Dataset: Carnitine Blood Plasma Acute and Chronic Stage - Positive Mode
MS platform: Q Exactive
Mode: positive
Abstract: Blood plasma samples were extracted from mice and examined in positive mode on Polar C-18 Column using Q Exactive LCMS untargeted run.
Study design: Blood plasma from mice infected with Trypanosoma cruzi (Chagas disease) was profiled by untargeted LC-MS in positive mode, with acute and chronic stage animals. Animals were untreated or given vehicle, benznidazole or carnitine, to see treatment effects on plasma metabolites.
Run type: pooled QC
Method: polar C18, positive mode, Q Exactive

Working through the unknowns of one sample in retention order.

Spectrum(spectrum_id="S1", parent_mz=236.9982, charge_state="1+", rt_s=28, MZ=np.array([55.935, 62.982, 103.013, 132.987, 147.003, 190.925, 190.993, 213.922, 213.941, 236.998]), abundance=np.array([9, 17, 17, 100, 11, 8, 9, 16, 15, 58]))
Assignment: Reads as inorganic or metal-containing ion.

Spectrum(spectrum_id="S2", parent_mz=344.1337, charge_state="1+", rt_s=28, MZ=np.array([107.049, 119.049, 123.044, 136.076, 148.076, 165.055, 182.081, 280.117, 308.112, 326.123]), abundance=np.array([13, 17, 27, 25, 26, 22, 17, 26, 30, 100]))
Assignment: The ion is C15H22NO8+. Class: Carboxylic acids and derivatives.
Fragment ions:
  308.112 = C15H18NO6+ (loss of 2 H2O)
  182.081 = C9H12NO3+ (loss of C6H10O5)
  165.055 = C9H9O3+ (loss of C6H13NO5)
  148.076 = C9H10NO+ (loss of C6H12O7)
  136.076 = C8H10NO+
  123.044 = C7H7O2+
  119.049 = C8H7O+
  107.049 = C7H7O+

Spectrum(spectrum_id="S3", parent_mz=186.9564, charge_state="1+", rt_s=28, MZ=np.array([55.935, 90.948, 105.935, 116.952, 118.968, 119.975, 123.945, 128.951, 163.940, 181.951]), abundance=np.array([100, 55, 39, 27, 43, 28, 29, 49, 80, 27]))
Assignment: Reads as inorganic or metal-containing ion.
